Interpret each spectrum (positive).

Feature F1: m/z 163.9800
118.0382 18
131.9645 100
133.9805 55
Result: Reads as inorganic or metal-containing ion. This scan alone may not settle the call. Eluted at 0.1 min.

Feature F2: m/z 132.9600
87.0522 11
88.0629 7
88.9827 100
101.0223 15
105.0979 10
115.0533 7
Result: Reads as inorganic or metal-containing ion. This scan alone may not settle the call. Eluted at 0.1 min.

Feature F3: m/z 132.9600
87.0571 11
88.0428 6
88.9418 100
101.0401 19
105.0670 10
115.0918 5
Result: Reads as inorganic or metal-containing ion. This scan alone may not settle the call. Eluted at 0.1 min.

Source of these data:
Source: Homo sapiens
Instrument: LTQ Orbitrap Velos (Thermo Scientific)
Material: maternal plasma
Data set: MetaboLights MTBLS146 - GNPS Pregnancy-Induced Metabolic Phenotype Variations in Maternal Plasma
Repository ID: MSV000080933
